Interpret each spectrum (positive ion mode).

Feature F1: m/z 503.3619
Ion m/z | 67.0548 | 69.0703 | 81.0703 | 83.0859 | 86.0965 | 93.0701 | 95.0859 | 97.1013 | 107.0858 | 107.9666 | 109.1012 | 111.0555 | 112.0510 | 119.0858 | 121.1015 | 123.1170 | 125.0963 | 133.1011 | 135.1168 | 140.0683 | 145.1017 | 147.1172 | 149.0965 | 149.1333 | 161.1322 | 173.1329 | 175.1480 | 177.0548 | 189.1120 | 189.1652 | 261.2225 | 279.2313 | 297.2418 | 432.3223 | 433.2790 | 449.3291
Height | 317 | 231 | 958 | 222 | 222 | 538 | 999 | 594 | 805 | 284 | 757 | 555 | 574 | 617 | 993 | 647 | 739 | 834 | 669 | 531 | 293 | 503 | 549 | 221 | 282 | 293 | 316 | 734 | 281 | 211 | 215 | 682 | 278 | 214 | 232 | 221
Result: Best ion formula, uncertain: C28H47N4O4+. This scan alone may not settle the call. Confidence 0.50. tR 4.9 min.
Candidates for C28H46N4O4 [M+H]+, with the chance of each: CCCCCC=CCC=CCCCCCCCC(=O)NCCC(=O)NC(Cc1cncn1C)C(=O)O (in silico) (10%); other (90%)
Assigned peaks: 449.3291: C28H41N4O+ (3 H2O lost); 432.3223: C25H42N3O3+ (C3H5NO lost); 297.2418: C18H33O3+; 279.2313: C18H31O2+; 261.2225: C18H29O+; 189.1120: C9H17O4+; 177.0548: C10H9O3+; 175.1480: C13H19+; 173.1329: C13H17+; 161.1322: C12H17+; 149.1333: C11H17+; 149.0965: C10H13O+; 147.1172: C11H15+; 145.1017: C11H13+; 135.1168: C10H15+; 133.1011: C10H13+; 125.0963: C8H13O+; 123.1170: C9H15+; 121.1015: C9H13+; 119.0858: C9H11+; 112.0510: C4H6N3O+; 111.0555: C5H7N2O+; 109.1012: C8H13+; 107.0858: C8H11+; 97.1013: C7H13+; 95.0859: C7H11+; 93.0701: C7H9+; 86.0965: C5H12N+; 83.0859: C6H11+; 81.0703: C6H9+; 69.0703: C5H9+; 67.0548: C5H7+

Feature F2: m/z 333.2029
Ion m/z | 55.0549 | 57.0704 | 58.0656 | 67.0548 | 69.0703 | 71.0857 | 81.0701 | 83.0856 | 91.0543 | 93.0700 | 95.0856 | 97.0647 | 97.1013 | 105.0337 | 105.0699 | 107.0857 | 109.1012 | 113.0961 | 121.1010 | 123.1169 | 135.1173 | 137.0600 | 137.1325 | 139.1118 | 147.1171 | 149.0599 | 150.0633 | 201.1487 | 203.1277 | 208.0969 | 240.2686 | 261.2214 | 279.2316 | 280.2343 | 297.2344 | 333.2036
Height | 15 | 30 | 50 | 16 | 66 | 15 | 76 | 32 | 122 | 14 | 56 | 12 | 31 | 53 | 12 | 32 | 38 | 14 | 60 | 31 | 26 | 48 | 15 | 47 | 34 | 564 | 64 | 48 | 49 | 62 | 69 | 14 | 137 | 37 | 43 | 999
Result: Best ion formula, uncertain: C18H30NaO4+. Confidence 0.58. tR 5.0 min.
Assigned peaks: 333.2036: C18H30NaO4+ precursor; 203.1277: C10H19O4+; 201.1487: C11H21O3+; 149.0599: C9H9O2+; 147.1171: C11H15+; 139.1118: C9H15O+; 137.0600: C8H9O2+; 135.1173: C10H15+; 123.1169: C9H15+; 121.1010: C9H13+; 109.1012: C8H13+; 107.0857: C8H11+; 105.0337: C7H5O+; 97.1013: C7H13+; 95.0856: C7H11+; 91.0543: C7H7+; 83.0856: C6H11+; 81.0701: C6H9+; 69.0703: C5H9+; 57.0704: C4H9+

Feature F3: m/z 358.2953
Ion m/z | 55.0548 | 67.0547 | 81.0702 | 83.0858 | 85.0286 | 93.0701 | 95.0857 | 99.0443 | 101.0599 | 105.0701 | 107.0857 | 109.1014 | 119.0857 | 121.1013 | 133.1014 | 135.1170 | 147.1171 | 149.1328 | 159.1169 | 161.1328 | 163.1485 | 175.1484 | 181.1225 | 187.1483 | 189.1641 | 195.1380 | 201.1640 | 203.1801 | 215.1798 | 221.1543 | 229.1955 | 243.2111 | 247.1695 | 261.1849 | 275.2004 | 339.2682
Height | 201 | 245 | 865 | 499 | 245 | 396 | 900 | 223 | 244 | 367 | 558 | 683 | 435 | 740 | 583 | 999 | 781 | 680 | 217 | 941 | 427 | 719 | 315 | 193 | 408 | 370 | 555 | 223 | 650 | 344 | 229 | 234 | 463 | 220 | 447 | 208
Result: Composition C20H40NO4+; not identified further. Likely class: Fatty Acyls. This scan alone may not settle the call. Confidence 0.96. tR 4.9 min.
Assigned peaks: 243.2111: C18H27+; 229.1955: C17H25+; 195.1380: C12H19O2+; 189.1641: C14H21+; 187.1483: C14H19+; 181.1225: C11H17O2+; 175.1484: C13H19+; 163.1485: C12H19+; 161.1328: C12H17+; 159.1169: C12H15+; 149.1328: C11H17+; 147.1171: C11H15+; 135.1170: C10H15+; 133.1014: C10H13+; 121.1013: C9H13+; 119.0857: C9H11+; 109.1014: C8H13+; 107.0857: C8H11+; 105.0701: C8H9+; 101.0599: C5H9O2+; 99.0443: C5H7O2+; 95.0857: C7H11+; 93.0701: C7H9+; 85.0286: C4H5O2+; 83.0858: C6H11+; 81.0702: C6H9+; 67.0547: C5H7+; 55.0548: C4H7+

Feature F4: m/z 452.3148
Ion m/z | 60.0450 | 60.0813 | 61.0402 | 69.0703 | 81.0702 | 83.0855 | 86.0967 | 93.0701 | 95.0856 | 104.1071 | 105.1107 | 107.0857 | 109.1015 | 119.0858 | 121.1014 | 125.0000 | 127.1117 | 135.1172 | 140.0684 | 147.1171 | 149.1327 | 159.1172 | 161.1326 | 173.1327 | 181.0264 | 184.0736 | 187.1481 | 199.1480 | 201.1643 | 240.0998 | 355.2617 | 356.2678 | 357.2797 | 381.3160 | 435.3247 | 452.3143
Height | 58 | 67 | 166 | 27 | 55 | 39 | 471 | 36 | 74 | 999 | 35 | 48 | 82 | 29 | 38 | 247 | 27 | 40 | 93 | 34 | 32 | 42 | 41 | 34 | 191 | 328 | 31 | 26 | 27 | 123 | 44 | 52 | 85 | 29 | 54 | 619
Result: A weak lead: LPC O-14:1, C22H46NO6P, [M+H]+. Confidence 0.56. tR 5.0 min.
Assigned peaks: 452.3143: C22H47NO6P+ precursor; 355.2617: C17H40O5P+ (C5H7NO lost); 240.0998: C8H19NO5P+; 184.0736: C5H15NO4P+; 181.0264: C5H10O5P+; 161.1326: C12H17+; 159.1172: C12H15+; 135.1172: C10H15+; 125.0000: C2H6O4P+; 109.1015: C8H13+; 107.0857: C8H11+; 104.1071: C5H14NO+; 95.0856: C7H11+; 86.0967: C5H12N+; 81.0702: C6H9+; 60.0813: C3H10N+; 60.0450: C2H6NO+

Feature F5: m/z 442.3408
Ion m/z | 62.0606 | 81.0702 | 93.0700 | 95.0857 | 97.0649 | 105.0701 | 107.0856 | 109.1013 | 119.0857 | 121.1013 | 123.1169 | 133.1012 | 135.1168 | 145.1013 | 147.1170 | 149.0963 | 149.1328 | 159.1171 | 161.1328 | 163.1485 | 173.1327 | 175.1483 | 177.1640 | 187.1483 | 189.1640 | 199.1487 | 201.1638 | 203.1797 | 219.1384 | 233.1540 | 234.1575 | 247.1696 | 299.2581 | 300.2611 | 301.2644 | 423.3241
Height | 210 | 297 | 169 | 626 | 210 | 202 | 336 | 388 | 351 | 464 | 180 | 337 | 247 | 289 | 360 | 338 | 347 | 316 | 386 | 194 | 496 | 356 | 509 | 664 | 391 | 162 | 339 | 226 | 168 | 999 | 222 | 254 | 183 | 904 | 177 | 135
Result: Composition C29H45O3+; not identified further. The selected precursor is its M+1 isotope peak. Confidence 0.92. tR 5.0 min.

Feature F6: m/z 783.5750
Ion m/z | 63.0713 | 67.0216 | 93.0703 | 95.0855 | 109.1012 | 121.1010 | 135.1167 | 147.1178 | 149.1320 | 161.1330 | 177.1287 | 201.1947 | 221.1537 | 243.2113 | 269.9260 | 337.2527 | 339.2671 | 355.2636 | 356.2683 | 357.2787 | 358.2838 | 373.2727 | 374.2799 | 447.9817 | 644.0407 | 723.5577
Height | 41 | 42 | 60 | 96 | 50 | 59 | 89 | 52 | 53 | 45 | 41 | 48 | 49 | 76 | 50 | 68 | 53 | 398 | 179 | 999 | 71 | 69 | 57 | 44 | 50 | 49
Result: Tentatively CC(CCC(=O)O)C1CCC2C3C(O)CC4CC(OC(=O)CCC(C)C5CCC6C7C(O)CC8CC(O)CCC8(C)C7CC(O)C56C)CCC4(C)C3CCC12C or a related isomer (C48H78O8, [M+H]+). Confidence 0.51. tR 5.0 min.
Candidates for C48H78O8 [M+H]+, with the chance of each: CC(CCC(=O)O)C1CCC2C3C(O)CC4CC(OC(=O)CCC(C)C5CCC6C7C(O)CC8CC(O)CCC8(C)C7CC(O)C56C)CCC4(C)C3CCC12C (38%); CC(CCC(=O)OC1CCC2(C)C(C1)CC(O)C1C2CC(O)C2(C)C(C(C)CCC(=O)O)CCC12)C1CCC2C3CCC4CC(O)CCC4(C)C3CC(O)C12C (10%); CC(CCC(=O)OC1CCC2(C)C(C1)CC(O)C1C2CC(O)C2(C)C(C(C)CCC(=O)O)CCC12)C1CCC2C3C(O)CC4CC(O)CCC4(C)C3CCC12C (7%); other (45%)
Assigned peaks: 723.5577: C46H75O6+ (C2H4O2 lost); 373.2727: C24H37O3+; 357.2787: C24H37O2+; 355.2636: C24H35O2+; 339.2671: C24H35O+; 337.2527: C24H33O+; 243.2113: C18H27+; 221.1537: C14H21O2+; 161.1330: C12H17+; 149.1320: C11H17+; 147.1178: C11H15+; 135.1167: C10H15+; 121.1010: C9H13+; 109.1012: C8H13+; 95.0855: C7H11+; 93.0703: C7H9+

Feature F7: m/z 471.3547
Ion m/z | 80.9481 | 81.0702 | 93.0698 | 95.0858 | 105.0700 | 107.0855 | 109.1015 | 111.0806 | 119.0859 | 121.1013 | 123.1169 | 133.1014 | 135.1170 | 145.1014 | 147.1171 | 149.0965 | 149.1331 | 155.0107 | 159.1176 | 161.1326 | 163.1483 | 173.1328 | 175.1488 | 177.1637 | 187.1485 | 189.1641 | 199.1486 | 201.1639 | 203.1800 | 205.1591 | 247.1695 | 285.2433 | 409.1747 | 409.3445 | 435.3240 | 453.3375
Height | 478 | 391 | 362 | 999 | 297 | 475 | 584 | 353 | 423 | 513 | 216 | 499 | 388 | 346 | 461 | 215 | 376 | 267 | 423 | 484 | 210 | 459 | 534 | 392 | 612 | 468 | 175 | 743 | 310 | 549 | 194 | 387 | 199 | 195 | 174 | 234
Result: Small ions: 173.1328 C13H17+, 163.1483 C12H19+, 161.1326 C12H17+, 159.1176 C12H15+, 149.1331 C11H17+, 149.0965 C10H13O+, 147.1171 C11H15+, 145.1014 C11H13+, 135.1170 C10H15+, 133.1014 C10H13+, 123.1169 C9H15+, 121.1013 C9H13+, 119.0859 C9H11+, 111.0806 C7H11O+, 109.1015 C8H13+, 107.0855 C8H11+, 105.0700 C8H9+, 95.0858 C7H11+, 93.0698 C7H9+, 81.0702 C6H9+. Candidate ion formulas, none certain: C24H47N4O5+ 0.22. tR 4.8 min.

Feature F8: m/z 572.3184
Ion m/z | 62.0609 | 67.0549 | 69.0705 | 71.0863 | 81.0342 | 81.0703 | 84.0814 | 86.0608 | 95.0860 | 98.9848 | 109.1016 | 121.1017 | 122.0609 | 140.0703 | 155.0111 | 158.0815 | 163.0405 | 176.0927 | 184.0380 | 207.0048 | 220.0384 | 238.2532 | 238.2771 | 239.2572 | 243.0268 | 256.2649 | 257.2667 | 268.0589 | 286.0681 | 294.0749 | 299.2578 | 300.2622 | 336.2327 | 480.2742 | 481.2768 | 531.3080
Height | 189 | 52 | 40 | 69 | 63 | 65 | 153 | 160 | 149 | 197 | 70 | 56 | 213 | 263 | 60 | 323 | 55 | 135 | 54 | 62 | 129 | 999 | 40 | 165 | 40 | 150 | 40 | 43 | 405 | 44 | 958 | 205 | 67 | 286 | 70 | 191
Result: Small ions: 158.0815 C7H12NO3+, 122.0609 C7H8NO+, 121.1017 C9H13+, 109.1016 C8H13+, 95.0860 C7H11+, 86.0608 C4H8NO+, 84.0814 C5H10N+, 81.0703 C6H9+, 81.0342 C5H5O+, 71.0863 C5H11+, 67.0549 C5H7+, 62.0609 C2H8NO+. Commonly read as 84.0814 (lysine or pipecolate immonium), though other structures fit. tR 4.9 min.

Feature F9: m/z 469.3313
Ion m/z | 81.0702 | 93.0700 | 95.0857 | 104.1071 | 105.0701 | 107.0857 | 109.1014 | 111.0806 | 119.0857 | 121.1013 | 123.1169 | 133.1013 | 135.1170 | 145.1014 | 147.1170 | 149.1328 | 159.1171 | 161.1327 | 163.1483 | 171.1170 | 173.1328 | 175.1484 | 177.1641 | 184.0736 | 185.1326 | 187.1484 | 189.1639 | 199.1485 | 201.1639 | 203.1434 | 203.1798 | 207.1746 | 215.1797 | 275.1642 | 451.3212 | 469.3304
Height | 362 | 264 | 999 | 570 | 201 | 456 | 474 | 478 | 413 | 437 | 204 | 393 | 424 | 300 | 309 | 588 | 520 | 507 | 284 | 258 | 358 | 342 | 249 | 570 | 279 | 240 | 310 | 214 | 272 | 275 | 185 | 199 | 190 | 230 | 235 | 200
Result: Losses from the precursor: H2O to 451.3212. Small ions: 173.1328 C13H17+, 171.1170 C13H15+, 163.1483 C12H19+, 161.1327 C12H17+, 159.1171 C12H15+, 149.1328 C11H17+, 147.1170 C11H15+, 145.1014 C11H13+, 135.1170 C10H15+, 133.1013 C10H13+, 123.1169 C9H15+, 121.1013 C9H13+, 119.0857 C9H11+, 111.0806 C7H11O+, 109.1014 C8H13+, 107.0857 C8H11+, 105.0701 C8H9+, 104.1071 C5H14NO+, 95.0857 C7H11+, 93.0700 C7H9+, 81.0702 C6H9+. Commonly read as 104.1071 (choline), though other structures fit. tR 4.9 min.

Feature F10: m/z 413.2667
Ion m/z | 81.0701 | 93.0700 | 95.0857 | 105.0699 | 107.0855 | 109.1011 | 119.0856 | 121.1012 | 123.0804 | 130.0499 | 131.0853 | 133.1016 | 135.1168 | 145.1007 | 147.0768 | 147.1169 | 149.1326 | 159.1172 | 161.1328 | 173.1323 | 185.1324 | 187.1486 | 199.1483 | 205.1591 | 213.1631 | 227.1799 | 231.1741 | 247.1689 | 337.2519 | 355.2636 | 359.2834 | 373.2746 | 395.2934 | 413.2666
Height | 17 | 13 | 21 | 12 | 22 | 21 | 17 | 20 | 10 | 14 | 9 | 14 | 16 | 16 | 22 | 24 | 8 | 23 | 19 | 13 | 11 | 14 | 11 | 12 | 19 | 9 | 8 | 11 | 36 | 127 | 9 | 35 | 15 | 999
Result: Tentatively 7alpha-hydroxy-3-oxo-5beta-cholan-24-oate, CC(CCC(=O)O)C1CCC2C3C(O)CC4CC(=O)CCC4(C)C3CCC12C or a related isomer (C24H38O4, [M+Na]+). Likely class: Steroids and steroid derivatives. Another ion of the same compound would help confirm this. Confidence 0.64. tR 5.0 min.
Assigned peaks: 413.2666: C24H38NaO4+ precursor; 373.2746: C24H37O3+ (HNaO lost); 355.2636: C24H35O2+ (H3NaO2 lost); 247.1689: C16H23O2+; 231.1741: C16H23O+; 227.1799: C17H23+; 213.1631: C16H21+; 205.1591: C14H21O+; 199.1483: C15H19+; 187.1486: C14H19+; 185.1324: C14H17+; 173.1323: C13H17+; 161.1328: C12H17+; 159.1172: C12H15+; 149.1326: C11H17+; 147.1169: C11H15+; 145.1007: C11H13+; 135.1168: C10H15+; 133.1016: C10H13+; 131.0853: C10H11+; 123.0804: C8H11O+; 121.1012: C9H13+; 119.0856: C9H11+; 109.1011: C8H13+; 107.0855: C8H11+; 105.0699: C8H9+; 95.0857: C7H11+; 93.0700: C7H9+; 81.0701: C6H9+

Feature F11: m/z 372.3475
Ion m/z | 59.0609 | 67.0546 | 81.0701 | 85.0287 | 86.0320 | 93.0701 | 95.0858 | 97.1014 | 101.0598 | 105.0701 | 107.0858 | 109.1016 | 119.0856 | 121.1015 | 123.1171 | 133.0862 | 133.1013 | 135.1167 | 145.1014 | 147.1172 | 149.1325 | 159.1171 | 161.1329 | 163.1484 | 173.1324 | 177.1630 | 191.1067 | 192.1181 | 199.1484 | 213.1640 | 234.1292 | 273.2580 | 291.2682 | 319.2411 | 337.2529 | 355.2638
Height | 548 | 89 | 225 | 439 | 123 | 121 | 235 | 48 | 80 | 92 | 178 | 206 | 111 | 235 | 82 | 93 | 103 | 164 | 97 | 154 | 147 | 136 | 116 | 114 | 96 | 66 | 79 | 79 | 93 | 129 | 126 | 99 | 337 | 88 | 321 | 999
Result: Small ions: 163.1484 C12H19+, 161.1329 C12H17+, 159.1171 C12H15+, 149.1325 C11H17+, 147.1172 C11H15+, 145.1014 C11H13+, 135.1167 C10H15+, 133.1013 C10H13+, 133.0862 C6H13O3+, 123.1171 C9H15+, 121.1015 C9H13+, 119.0856 C9H11+, 109.1016 C8H13+, 107.0858 C8H11+, 105.0701 C8H9+, 95.0858 C7H11+, 93.0701 C7H9+, 85.0287 C4H5O2+, 81.0701 C6H9+, 67.0546 C5H7+, 59.0609 C2H7N2+. tR 4.9 min.

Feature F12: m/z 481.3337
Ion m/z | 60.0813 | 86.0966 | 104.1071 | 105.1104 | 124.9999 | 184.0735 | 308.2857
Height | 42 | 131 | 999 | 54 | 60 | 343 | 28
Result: Small ions: 104.1071 C5H14NO+, 86.0966 C5H12N+. Commonly read as 104.1071 (choline), though other structures fit. tR 5.0 min.

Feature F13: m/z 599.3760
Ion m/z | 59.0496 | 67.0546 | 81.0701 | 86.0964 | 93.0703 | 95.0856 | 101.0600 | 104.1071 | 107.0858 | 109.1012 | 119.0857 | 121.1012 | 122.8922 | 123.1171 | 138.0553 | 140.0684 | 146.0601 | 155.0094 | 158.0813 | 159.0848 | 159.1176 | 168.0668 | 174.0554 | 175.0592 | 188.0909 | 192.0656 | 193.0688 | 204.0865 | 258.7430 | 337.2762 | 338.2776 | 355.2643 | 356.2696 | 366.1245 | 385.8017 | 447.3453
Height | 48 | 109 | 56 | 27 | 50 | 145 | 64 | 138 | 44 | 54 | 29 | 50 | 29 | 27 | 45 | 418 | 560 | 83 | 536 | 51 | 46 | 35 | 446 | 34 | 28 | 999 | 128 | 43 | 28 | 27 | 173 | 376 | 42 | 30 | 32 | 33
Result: Small ions: 121.1012 C9H13+, 109.1012 C8H13+, 104.1071 C5H14NO+, 101.0600 C5H9O2+, 95.0856 C7H11+, 81.0701 C6H9+, 67.0546 C5H7+. tR 5.0 min.

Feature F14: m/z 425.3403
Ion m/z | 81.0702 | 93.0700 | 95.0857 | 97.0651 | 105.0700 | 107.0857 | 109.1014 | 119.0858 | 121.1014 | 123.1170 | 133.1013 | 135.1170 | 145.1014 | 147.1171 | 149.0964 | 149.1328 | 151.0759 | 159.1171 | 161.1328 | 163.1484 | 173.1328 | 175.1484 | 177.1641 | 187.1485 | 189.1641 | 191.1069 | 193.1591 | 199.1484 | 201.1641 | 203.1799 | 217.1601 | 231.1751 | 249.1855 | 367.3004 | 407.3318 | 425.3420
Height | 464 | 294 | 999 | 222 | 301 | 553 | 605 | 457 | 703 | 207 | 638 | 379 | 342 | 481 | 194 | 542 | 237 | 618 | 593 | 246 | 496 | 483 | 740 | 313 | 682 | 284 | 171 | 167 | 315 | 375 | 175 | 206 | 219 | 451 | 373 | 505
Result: Losses from the precursor: H2O to 407.3318. Small ions: 173.1328 C13H17+, 163.1484 C12H19+, 161.1328 C12H17+, 159.1171 C12H15+, 149.1328 C11H17+, 149.0964 C10H13O+, 147.1171 C11H15+, 145.1014 C11H13+, 135.1170 C10H15+, 133.1013 C10H13+, 123.1170 C9H15+, 121.1014 C9H13+, 119.0858 C9H11+, 109.1014 C8H13+, 107.0857 C8H11+, 105.0700 C8H9+, 97.0651 C6H9O+, 95.0857 C7H11+, 93.0700 C7H9+, 81.0702 C6H9+. tR 5.0 min.

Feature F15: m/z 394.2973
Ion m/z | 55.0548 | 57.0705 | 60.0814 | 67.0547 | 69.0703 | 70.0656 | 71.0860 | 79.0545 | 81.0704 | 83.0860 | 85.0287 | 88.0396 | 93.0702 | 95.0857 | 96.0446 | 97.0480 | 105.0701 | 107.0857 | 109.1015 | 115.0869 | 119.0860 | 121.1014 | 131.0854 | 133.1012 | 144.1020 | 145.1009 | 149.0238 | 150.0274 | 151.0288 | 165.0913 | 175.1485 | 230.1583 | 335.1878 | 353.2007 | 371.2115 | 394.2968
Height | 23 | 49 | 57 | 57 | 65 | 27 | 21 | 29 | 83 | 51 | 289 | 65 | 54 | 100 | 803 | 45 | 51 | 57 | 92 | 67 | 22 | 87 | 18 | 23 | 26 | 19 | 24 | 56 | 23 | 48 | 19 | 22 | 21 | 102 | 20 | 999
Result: Best ion formula, uncertain: C23H40NO4+. Confidence 0.79. tR 4.9 min.
Assigned peaks: 394.2968: C23H40NO4+ precursor; 165.0913: C10H13O2+; 121.1014: C9H13+; 109.1015: C8H13+; 107.0857: C8H11+; 105.0701: C8H9+; 96.0446: C5H6NO+; 95.0857: C7H11+; 93.0702: C7H9+; 88.0396: C3H6NO2+; 85.0287: C4H5O2+; 83.0860: C6H11+; 81.0704: C6H9+; 69.0703: C5H9+; 67.0547: C5H7+; 60.0814: C3H10N+; 57.0705: C4H9+

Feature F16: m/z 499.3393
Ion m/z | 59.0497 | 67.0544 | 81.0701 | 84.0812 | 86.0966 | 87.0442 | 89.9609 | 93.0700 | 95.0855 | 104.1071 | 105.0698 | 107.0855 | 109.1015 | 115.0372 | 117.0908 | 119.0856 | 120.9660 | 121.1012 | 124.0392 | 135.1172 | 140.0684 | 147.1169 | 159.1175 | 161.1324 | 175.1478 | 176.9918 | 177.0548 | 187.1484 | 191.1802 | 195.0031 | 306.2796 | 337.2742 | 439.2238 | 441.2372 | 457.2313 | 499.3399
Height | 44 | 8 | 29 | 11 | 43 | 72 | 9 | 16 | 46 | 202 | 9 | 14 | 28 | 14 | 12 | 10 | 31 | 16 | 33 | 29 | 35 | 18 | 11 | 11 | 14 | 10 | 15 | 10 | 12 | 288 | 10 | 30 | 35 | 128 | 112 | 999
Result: Small ions: 147.1169 C11H15+, 135.1172 C10H15+, 121.1012 C9H13+, 109.1015 C8H13+, 104.1071 C5H14NO+, 95.0855 C7H11+, 93.0700 C7H9+, 87.0442 C4H7O2+, 86.0966 C5H12N+, 81.0701 C6H9+, 59.0497 C3H7O+. Commonly read as 104.1071 (choline), 86.0966 (leucine or isoleucine immonium), though other structures fit. tR 5.0 min.

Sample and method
Species: Mus musculus
Mass spectrometer: Q Exactive
Preparation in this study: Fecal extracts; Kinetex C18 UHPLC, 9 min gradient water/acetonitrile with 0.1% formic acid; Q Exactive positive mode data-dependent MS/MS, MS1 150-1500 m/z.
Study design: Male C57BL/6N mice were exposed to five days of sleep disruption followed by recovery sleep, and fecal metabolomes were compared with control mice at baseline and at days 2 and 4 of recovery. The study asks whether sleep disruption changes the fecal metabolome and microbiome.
Method: C18 UHPLC, Q Exactive, positive mode
Material: feces
Strain: C57BL/6N
Study: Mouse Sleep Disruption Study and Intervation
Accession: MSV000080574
